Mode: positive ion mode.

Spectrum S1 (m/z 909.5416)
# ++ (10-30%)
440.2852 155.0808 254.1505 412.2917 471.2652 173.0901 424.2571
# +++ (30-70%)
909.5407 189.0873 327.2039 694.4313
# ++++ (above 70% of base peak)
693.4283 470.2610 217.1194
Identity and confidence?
Best ion formula, uncertain: C42H73N10O12+. Estimated probability 0.65. It comes off at 3.7 min.
Peak assignments: 155.0808 = C7H11N2O2+; 217.1194 = C10H13N6+; 254.1505 = C14H22O4+•; 327.2039 = C16H23N8+; 909.5407 = C42H73N10O12+ (precursor)

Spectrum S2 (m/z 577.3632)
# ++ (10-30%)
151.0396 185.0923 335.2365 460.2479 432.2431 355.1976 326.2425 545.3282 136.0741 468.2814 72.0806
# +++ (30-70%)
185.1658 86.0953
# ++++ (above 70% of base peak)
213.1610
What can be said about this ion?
Fragments with one fitting formula: 72.0806 C4H10N+. It comes off at 3.8 min.

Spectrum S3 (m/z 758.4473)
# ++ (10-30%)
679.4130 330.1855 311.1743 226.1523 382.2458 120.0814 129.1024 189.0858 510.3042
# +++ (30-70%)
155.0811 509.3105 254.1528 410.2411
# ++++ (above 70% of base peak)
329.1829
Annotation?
Fragments with one fitting formula: 155.0811 C7H11N2O2+, 129.1024 C6H13N2O+. It comes off at 3.9 min.

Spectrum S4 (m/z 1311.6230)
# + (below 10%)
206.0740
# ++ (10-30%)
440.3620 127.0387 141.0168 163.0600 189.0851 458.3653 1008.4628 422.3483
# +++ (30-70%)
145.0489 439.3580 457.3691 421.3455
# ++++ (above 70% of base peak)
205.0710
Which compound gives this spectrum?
C61H99O30+; most likely C61H98O30 as [M+H]+. No structure assigned. Estimated probability 0.89. It comes off at 3.9 min.
Possible structures for C61H98O30 [M+H]+ (probability): CC(=O)OCC1OC(OC2C(O)COC(OC3C(O)C(C)(C)CC4C5=CCC6C7(C)CCC(OC8OC(C(=O)O)C(O)C(O)C8OC8OC(CO)C(O)C(O)C8OC8OC(CO)C(O)C(O)C8O)C(C)(CO)C7CCC6(C)C5(C)CCC43C)C2O)C(O)C(O)C1O (in silico), p=9%; CC(=O)OC1C(OC2OCC(O)C(OC3OC(CO)C(O)C(O)C3O)C2O)C2(C)CCC3(C)C(=CCC4C5(C)CCC(OC6OC(C(=O)O)C(O)C(O)C6OC6OC(CO)C(O)C(O)C6OC6OC(CO)C(O)C(O)C6O)C(C)(CO)C5CCC43C)C2CC1(C)C, p=7%; none of these, p=84%
Peak assignments: 127.0387 = C6H7O3+; 145.0489 = C6H9O4+; 163.0600 = C6H11O5+; 205.0710 = C8H13O6+; 421.3455 = C30H45O+; 1008.4628 = C43H76O26+•

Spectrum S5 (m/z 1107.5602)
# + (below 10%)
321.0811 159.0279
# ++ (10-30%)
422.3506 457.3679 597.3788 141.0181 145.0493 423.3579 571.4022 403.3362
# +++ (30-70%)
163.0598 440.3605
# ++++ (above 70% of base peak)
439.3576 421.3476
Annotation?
Tentatively Soyasaponin A2, CC1(C)CC2C3=CCC4C5(C)CCC(OC6OC(C(=O)O)C(O)C(O)C6OC6OC(CO)C(O)C(O)C6O)C(C)(CO)C5CCC4(C)C3(C)CCC2(C)C(OC2OCC(O)C(OC3OC(CO)C(O)C(O)C3O)C2O)C1O or a related isomer (C53H86O24, [M+H]+). It comes off at 4.0 min.

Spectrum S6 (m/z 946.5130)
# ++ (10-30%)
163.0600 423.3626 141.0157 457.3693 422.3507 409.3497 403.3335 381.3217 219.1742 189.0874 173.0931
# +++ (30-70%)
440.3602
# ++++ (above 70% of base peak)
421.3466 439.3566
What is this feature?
Fragments with one fitting formula: 163.0600 C6H11O5+. Often a marker: 163.0600 (hexose oxonium); isomers are possible. It comes off at 4.1 min.

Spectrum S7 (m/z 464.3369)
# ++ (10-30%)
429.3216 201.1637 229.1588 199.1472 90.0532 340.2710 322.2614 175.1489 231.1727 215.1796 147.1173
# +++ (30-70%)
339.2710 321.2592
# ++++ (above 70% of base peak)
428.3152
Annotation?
[M+H]+ of C27H45NO5; probably CC(CCC(=O)NCCC(=O)O)C1CCC2C3CCC4CC(O)CCC4(C)C3CC(O)C12C or a near isomer. Likely class: Steroids and steroid derivatives. Estimated probability 0.81. It comes off at 5.5 min.
Peak assignments: 147.1173 = C11H15+; 199.1472 = C15H19+; 201.1637 = C15H21+; 215.1796 = C16H23+; 229.1588 = C16H21O+; 428.3152 = C27H42NO3+ (2 H2O lost); 429.3216 = C27H43NO3+•

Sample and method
Species: Acinonyx jubatus
Mass spectrometer: maXis
Extract: 50% methanol
Material: feces
Treatment: diet transition phase 3
Method: C18 UHPLC, maXis Q-TOF, positive mode
Dataset: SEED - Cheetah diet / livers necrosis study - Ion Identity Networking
